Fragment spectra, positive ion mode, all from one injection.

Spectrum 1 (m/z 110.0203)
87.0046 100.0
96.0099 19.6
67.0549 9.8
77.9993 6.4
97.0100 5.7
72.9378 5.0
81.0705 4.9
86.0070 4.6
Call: Likely magnesium adduct ion: MgC2H4N3O+. A better scan would help confirm this. Observed at 5.6 min.

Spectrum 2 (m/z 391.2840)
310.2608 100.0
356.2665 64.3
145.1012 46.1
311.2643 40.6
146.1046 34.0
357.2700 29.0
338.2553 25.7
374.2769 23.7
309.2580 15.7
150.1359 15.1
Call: Tentative composition C24H39O4+. Some main peaks are unassigned, so the spectrum may be mixed. Observed at 5.4 min.

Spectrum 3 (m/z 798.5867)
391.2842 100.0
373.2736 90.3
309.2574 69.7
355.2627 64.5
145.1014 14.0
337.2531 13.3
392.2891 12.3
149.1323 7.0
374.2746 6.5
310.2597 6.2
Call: Likely 12-Ketolithocholic acid, CC(CCC(=O)O)C1CCC2C3CCC4CC(O)CCC4(C)C3CC(=O)C12C or a close isomer (C24H38O4, [2M+NH4]+). Likely class: Steroids and steroid derivatives. This ion alone may not settle the call. Observed at 5.4 min.
Annotated peaks: 391.2842: C24H39O4+; 373.2736: C24H37O3+; 355.2627: C24H35O2+; 337.2531: C24H33O+; 309.2574: C23H33+; 149.1323: C11H17+; 145.1014: C11H13+

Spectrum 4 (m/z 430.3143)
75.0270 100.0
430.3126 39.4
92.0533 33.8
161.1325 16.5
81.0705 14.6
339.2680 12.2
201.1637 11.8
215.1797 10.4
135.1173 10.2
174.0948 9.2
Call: Ion C27H44NOS+, likely [M+H-2H2O]+ of C27H47NO3S; structure open. Observed at 5.3 min.
Structure candidates for C27H47NO3S [M+H-2H2O]+, most likely first: CSCCNC(=O)CCC(C)C1CCC2C3C(O)CC4CC(O)CCC4(C)C3CCC12C (0.24); CSCCNC(=O)CCC(C)C1CCC2C3CC(O)C4CC(O)CCC4(C)C3CCC12C (in silico) (0.11); CSCCNC(=O)CCC(C)C1CCC2C3CCC4CC(O)CCC4(C)C3CC(O)C12C (0.04); none of these (0.61)
Annotated peaks: 430.3126: C27H44NOS+ (precursor); 339.2680: C24H35O+ loss of C3H9NS; 215.1797: C16H23+; 201.1637: C15H21+; 174.0948: C8H16NOS+; 161.1325: C12H17+; 135.1173: C10H15+; 92.0533: C3H10NS+; 81.0705: C6H9+; 75.0270: C3H7S+

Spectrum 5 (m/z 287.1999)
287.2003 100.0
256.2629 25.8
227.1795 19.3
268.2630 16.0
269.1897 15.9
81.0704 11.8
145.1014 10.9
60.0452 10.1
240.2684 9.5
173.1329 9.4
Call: Tentative composition C19H27O2+. Observed at 5.8 min.
Annotated peaks: 287.2003: C19H27O2+ (precursor); 269.1897: C19H25O+ loss of H2O; 227.1795: C17H23+ loss of C2H4O2; 173.1329: C13H17+; 145.1014: C11H13+; 81.0704: C6H9+

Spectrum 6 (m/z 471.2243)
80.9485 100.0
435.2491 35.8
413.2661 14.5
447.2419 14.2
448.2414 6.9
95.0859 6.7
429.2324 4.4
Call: Mass differences fit HCl to 435.2491. Fragments with one fitting formula: 95.0859 C7H11+. Observed at 5.8 min.

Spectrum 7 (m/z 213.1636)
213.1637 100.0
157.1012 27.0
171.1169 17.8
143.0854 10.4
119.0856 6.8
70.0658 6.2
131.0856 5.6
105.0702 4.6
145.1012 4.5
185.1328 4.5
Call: Mass differences fit C2H4 to 185.1328, C3H6 to 171.1169, C4H8 to 157.1012, C5H8 to 145.1012. Fragments with one fitting formula: 171.1169 C13H15+, 157.1012 C12H13+, 145.1012 C11H13+, 143.0854 C11H11+, 131.0856 C10H11+, 119.0856 C9H11+, 105.0702 C8H9+. Observed at 5.3 min.

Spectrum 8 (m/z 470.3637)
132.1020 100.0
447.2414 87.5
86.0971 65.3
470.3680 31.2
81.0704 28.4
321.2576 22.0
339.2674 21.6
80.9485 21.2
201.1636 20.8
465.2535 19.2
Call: Ion C30H48NO3+, likely [M+H-2H2O]+ of C30H51NO5; structure open. Likely class: Steroids and steroid derivatives. Observed at 5.4 min.
Structure candidates for C30H51NO5 [M+H-2H2O]+, most likely first: CC(C)CC(NC(=O)CCC(C)C1CCC2C3CC(O)C4CC(O)CCC4(C)C3CCC12C)C(=O)O (in silico) (0.13); none of these (0.87)
Annotated peaks: 470.3680: C30H48NO3+ (precursor); 339.2674: C24H35O+; 321.2576: C24H33+; 201.1636: C15H21+; 132.1020: C6H14NO2+; 86.0971: C5H12N+; 81.0704: C6H9+

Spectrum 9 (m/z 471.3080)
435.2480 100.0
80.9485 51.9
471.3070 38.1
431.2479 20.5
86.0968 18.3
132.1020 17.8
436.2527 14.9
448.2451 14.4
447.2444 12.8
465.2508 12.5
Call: Fragments with one fitting formula: 132.1020 C6H14NO2+, 86.0968 C5H12N+. Observed at 5.4 min.

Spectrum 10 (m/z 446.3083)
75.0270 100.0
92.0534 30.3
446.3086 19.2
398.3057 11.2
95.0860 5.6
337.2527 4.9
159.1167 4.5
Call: Tentative composition C27H44NO2S+. Observed at 5.5 min.
Structure candidates for C27H45NO3S [M+H-H2O]+, most likely first: CSCCNC(=O)CCC(C)C1CCC2C3C(=O)CC4CC(O)CCC4(C)C3CCC12C (in silico) (0.14); none of these (0.86)
Annotated peaks: 446.3086: C27H44NO2S+ (precursor); 398.3057: C26H40NO2+ loss of CH4S; 337.2527: C24H33O+; 159.1167: C12H15+; 95.0860: C7H11+; 92.0534: C3H10NS+; 75.0270: C3H7S+

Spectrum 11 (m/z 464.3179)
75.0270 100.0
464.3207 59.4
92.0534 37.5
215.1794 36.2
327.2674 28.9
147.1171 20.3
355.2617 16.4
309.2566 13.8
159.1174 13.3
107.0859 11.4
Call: Ion C27H46NO3S+, likely [M+H]+ of C27H45NO3S; structure open. Observed at 5.4 min.
Structure candidates for C27H45NO3S [M+H]+, most likely first: CSCCNC(=O)CCC(C)C1CCC2C3CCC4CC(O)CCC4(C)C3CC(=O)C12C (in silico) (0.12); none of these (0.88)
Annotated peaks: 464.3207: C27H46NO3S+ (precursor); 327.2674: C23H35O+; 215.1794: C16H23+; 159.1174: C12H15+; 147.1171: C11H15+; 107.0859: C8H11+; 92.0534: C3H10NS+; 75.0270: C3H7S+

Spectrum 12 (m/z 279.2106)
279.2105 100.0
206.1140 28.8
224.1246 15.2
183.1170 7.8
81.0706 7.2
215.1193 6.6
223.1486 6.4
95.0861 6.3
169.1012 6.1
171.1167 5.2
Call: Tentative composition C21H27+. Possibly formed in the source. Observed at 5.3 min.
Annotated peaks: 279.2105: C21H27+ (precursor); 223.1486: C17H19+ loss of C4H8; 183.1170: C14H15+ loss of C7H12; 171.1167: C13H15+; 169.1012: C13H13+; 95.0861: C7H11+; 81.0706: C6H9+

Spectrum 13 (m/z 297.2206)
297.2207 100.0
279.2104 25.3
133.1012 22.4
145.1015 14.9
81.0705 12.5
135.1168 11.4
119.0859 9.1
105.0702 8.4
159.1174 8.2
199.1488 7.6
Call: Tentative composition C21H29O+. Observed at 5.4 min.
Annotated peaks: 297.2207: C21H29O+ (precursor); 279.2104: C21H27+ loss of H2O; 199.1488: C15H19+ loss of C6H10O; 159.1174: C12H15+; 145.1015: C11H13+; 135.1168: C10H15+; 133.1012: C10H13+; 119.0859: C9H11+; 105.0702: C8H9+; 81.0705: C6H9+

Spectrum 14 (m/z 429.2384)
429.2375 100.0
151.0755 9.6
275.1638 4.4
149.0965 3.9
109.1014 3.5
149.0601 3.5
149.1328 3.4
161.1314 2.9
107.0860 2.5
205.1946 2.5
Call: Tentative composition C24H33N2O5+. Observed at 5.8 min.
Annotated peaks: 429.2375: C24H33N2O5+ (precursor); 275.1638: C17H23O3+; 205.1946: C15H25+; 151.0755: C9H11O2+; 149.1328: C11H17+; 149.0965: C10H13O+; 149.0601: C9H9O2+; 109.1014: C8H13+; 107.0860: C8H11+

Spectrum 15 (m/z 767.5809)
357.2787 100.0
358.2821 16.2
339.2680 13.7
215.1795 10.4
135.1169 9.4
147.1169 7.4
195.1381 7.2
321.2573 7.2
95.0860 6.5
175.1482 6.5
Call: [M+H]+ of C48H78O7; a weak lead is CC(CCC(=O)OC1CCC2(C)C(CCC3C2CC(O)C2(C)C(C(C)CCC(=O)O)CCC32)C1)C1CCC2C3CCC4CC(O)CCC4(C)C3CC(O)C12C or something close to it. Likely class: Steroids and steroid derivatives. Observed at 5.8 min.
Annotated peaks: 357.2787: C24H37O2+; 339.2680: C24H35O+; 321.2573: C24H33+; 215.1795: C16H23+; 195.1381: C12H19O2+; 175.1482: C13H19+; 147.1169: C11H15+; 135.1169: C10H15+; 95.0860: C7H11+

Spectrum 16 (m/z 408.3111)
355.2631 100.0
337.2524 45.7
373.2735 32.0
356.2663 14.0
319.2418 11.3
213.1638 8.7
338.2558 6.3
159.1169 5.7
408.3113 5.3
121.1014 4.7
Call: [M+NH4]+ of C24H38O4; a weak lead is 7alpha-hydroxy-3-oxo-5beta-cholan-24-oate, CC(CCC(=O)O)C1CCC2C3C(O)CC4CC(=O)CCC4(C)C3CCC12C or something close to it. Likely class: Steroids and steroid derivatives. Observed at 5.7 min.
Structure candidates for C24H38O4 [M+NH4]+, most likely first: Apocholic acid, CC(CCC(=O)O)C1CCC2=C3CCC4CC(O)CCC4(C)C3CC(O)C21C (0.30); 7alpha-hydroxy-3-oxo-5beta-cholan-24-oate, CC(CCC(=O)O)C1CCC2C3C(O)CC4CC(=O)CCC4(C)C3CCC12C (0.12); none of these (0.58)
Annotated peaks: 408.3113: C24H42NO4+ (precursor); 373.2735: C24H37O3+ loss of H2O + NH3; 355.2631: C24H35O2+ loss of 2 H2O + NH3; 337.2524: C24H33O+ loss of H9NO3; 319.2418: C24H31+ loss of H11NO4; 213.1638: C16H21+; 159.1169: C12H15+; 121.1014: C9H13+

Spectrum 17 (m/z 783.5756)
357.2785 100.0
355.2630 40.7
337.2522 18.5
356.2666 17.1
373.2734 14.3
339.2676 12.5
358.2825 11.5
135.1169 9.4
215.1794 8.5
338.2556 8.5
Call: Tentative composition C48H79O8+. Observed at 5.8 min.
Structure candidates for C48H78O8 [M+H]+, most likely first: CC(CCC(=O)O)C1CCC2C3C(O)CC4CC(OC(=O)CCC(C)C5CCC6C7C(O)CC8CC(O)CCC8(C)C7CC(O)C56C)CCC4(C)C3CCC12C (0.08); CC(CCC(=O)OC1CCC2(C)C(C1)CC(O)C1C2CC(O)C2(C)C(C(C)CCC(=O)O)CCC12)C1CCC2C3CCC4CC(O)CCC4(C)C3CC(O)C12C (0.03); none of these (0.89)
Annotated peaks: 373.2734: C24H37O3+; 357.2785: C24H37O2+; 355.2630: C24H35O2+; 339.2676: C24H35O+; 337.2522: C24H33O+; 215.1794: C16H23+; 135.1169: C10H15+

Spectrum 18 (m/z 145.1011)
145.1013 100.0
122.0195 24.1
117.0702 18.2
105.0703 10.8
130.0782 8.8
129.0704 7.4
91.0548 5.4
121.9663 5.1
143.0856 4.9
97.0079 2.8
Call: Ion formula C11H13+; adduct and structure open. Observed at 5.3 min.
Structure candidates for C11H14O [M+H-H2O]+, most likely first: 4-methyl-1,2,3,4-tetrahydronaphthalen-1-ol, CC1CCC(O)c2ccccc21 (0.04); 1-methyl-3,4-dihydro-2H-naphthalen-1-ol, CC1(O)CCCc2ccccc21 (0.04); 2,2-dimethyl-1,3-dihydroinden-1-ol, CC1(C)Cc2ccccc2C1O (0.03); none of these (0.89)
Annotated peaks: 145.1013: C11H13+ (precursor); 130.0782: C10H10+•; 129.0704: C10H9+ loss of CH4; 117.0702: C9H9+ loss of C2H4; 105.0703: C8H9+ loss of C3H4; 91.0548: C7H7+ loss of C4H6

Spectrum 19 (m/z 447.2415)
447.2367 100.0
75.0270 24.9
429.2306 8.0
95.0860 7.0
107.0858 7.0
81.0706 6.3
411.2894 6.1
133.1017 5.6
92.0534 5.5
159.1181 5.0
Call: Ranked ion formulas (unconfirmed): C22H39O7S+ (63% of fragment height). Mass differences fit H2O to 429.2306. Fragments with one fitting formula: 133.1017 C10H13+, 107.0858 C8H11+, 95.0860 C7H11+, 81.0706 C6H9+. Observed at 5.3 min.

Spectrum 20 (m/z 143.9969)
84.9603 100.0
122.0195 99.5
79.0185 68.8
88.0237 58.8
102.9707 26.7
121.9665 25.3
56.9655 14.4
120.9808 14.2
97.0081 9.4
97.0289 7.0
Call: Fragments with one fitting formula: 97.0289 C5H5O2+, 79.0185 C5H3O+. Observed at 5.7 min.

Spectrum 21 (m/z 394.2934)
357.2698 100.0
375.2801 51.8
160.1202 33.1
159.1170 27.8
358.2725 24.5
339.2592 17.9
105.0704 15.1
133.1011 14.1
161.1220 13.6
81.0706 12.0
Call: Fragments with one fitting formula: 159.1170 C12H15+, 133.1011 C10H13+, 105.0704 C8H9+. Observed at 5.3 min.

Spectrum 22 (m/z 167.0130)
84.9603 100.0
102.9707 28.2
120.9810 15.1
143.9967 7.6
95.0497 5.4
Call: Reads as inorganic or metal-containing ion. Observed at 5.9 min.

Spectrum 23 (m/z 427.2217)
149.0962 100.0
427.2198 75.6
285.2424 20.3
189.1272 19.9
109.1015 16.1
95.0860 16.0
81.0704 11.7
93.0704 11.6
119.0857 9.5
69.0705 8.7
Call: Fragments with one fitting formula: 149.0962 C10H13O+, 119.0857 C9H11+, 109.1015 C8H13+, 95.0860 C7H11+, 93.0704 C7H9+, 81.0704 C6H9+, 69.0705 C5H9+. Observed at 5.5 min.

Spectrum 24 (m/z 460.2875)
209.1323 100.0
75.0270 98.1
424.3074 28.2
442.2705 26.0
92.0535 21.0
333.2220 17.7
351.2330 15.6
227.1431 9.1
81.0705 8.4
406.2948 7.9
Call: Ranked ion formulas (unconfirmed): C27H42NO3S+ (73% of fragment height). Top candidate: [M+H]+ of C27H41NO3S. If C27H42NO3S+: main product ions: 351.2330 C24H31O2+, 333.2220 C24H29O+, 227.1431 C16H19O+, 209.1323 C16H17+, 92.0535 C3H10NS+, 81.0705 C6H9+, 75.0270 C3H7S+. Observed at 5.4 min.

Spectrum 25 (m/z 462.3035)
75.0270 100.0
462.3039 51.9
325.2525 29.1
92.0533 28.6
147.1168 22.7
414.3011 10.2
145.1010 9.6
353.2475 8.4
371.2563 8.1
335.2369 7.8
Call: Ion C27H44NO3S+, likely [M+H]+ of C27H43NO3S; structure open. Likely class: Steroids and steroid derivatives. Observed at 5.7 min.
Annotated peaks: 462.3039: C27H44NO3S+ (precursor); 414.3011: C26H40NO3+ loss of CH4S; 353.2475: C24H33O2+; 335.2369: C24H31O+; 325.2525: C23H33O+; 147.1168: C11H15+; 145.1010: C11H13+; 92.0533: C3H10NS+; 75.0270: C3H7S+

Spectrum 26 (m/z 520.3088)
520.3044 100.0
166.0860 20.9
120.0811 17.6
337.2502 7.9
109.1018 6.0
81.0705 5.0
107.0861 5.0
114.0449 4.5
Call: Fragments with one fitting formula: 120.0811 C8H10N+, 109.1018 C8H13+, 107.0861 C8H11+, 81.0705 C6H9+. Observed at 5.3 min.

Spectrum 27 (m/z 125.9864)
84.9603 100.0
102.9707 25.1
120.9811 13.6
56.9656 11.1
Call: Likely calcium adduct ion: CaC3H4NO2+. Observed at 5.6 min.

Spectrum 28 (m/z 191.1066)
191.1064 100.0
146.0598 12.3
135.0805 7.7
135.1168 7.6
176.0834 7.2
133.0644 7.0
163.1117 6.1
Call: Ion formula C12H15O2+; adduct and structure open. Observed at 5.9 min.
Annotated peaks: 191.1064: C12H15O2+ (precursor); 176.0834: C11H12O2+•; 163.1117: C11H15O+ loss of CO; 135.1168: C10H15+ loss of C2O2; 135.0805: C9H11O+ loss of C3H4O; 133.0644: C9H9O+ loss of C3H6O

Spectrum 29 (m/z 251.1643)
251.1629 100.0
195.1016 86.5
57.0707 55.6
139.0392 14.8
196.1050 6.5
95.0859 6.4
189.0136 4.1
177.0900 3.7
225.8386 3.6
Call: [M+H]+ of C15H22O3, probably 3,5-Di-Tert-Butyl-4-Hydroxybenzoic Acid, CC(C)(C)c1cc(C(=O)O)cc(C(C)(C)C)c1O. Likely class: Benzene and substituted derivatives. Observed at 5.6 min.
Structure candidates for C15H22O3 [M+H]+, most likely first: 3,5-Di-Tert-Butyl-4-Hydroxybenzoic Acid, CC(C)(C)c1cc(C(=O)O)cc(C(C)(C)C)c1O (0.70); none of these (0.30)
Annotated peaks: 251.1629: C15H23O3+ (precursor); 195.1016: C11H15O3+ (piece *c1cc(C(=O)O)cc(C(C)(C)C)c1O); 139.0392: C7H7O3+; 95.0859: C7H11+; 57.0707: C4H9+ (piece *C(C)(C)C)

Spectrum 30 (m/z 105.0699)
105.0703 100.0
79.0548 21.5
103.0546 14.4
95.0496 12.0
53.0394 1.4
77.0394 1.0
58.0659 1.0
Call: Ion formula C8H9+; adduct and structure open. Observed at 5.8 min.

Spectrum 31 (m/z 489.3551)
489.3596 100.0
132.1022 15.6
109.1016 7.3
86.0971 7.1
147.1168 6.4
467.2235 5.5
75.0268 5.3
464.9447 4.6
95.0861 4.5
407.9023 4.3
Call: Fragments with one fitting formula: 147.1168 C11H15+, 132.1022 C6H14NO2+, 109.1016 C8H13+, 95.0861 C7H11+, 86.0971 C5H12N+. Observed at 5.4 min.

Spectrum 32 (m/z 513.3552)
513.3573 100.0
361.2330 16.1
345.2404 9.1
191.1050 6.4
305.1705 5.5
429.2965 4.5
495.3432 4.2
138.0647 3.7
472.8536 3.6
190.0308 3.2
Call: Ion C30H50NaO5+, likely [M+Na]+ of C30H50O5; structure open. Observed at 5.6 min.

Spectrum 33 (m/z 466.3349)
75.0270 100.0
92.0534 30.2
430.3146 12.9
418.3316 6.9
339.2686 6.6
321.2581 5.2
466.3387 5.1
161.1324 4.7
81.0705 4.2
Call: [M+H]+ of C27H47NO3S; a weak lead is CSCCNC(=O)CCC(C)C1CCC2C3CCC4CC(O)CCC4(C)C3CC(O)C12C or something close to it. Likely class: Steroids and steroid derivatives. Observed at 5.3 min.
Structure candidates for C27H47NO3S [M+H]+, most likely first: CSCCNC(=O)CCC(C)C1CCC2C3CCC4CC(O)CCC4(C)C3CC(O)C12C (0.32); CSCCNC(=O)CCC(C)C1CCC2C3C(O)CC4CC(O)CCC4(C)C3CCC12C (0.19); none of these (0.49)
Annotated peaks: 466.3387: C27H48NO3S+ (precursor); 430.3146: C27H44NOS+ loss of 2 H2O; 418.3316: C26H44NO3+ loss of CH4S; 339.2686: C24H35O+; 321.2581: C24H33+; 161.1324: C12H17+; 92.0534: C3H10NS+; 81.0705: C6H9+; 75.0270: C3H7S+

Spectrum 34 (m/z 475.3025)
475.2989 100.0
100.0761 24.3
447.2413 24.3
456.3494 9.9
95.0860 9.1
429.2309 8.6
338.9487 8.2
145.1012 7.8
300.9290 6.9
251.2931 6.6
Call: Fragments with one fitting formula: 145.1012 C11H13+, 100.0761 C5H10NO+, 95.0860 C7H11+. Observed at 5.3 min.

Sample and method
Organism: Rattus norvegicus
MS platform: Q Exactive
Strain: Sprague Dawley
Time: time point 3
Latitude and longitude as deposited: 42.06 N, 87.67 W
Extract: methanol-water methanol-water (1:1)
Material: feces
Sleep: sleep deprivation
Method: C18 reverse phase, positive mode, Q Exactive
Treatment: control diet
Study: ONR Primary - Stool and Plasma
MassIVE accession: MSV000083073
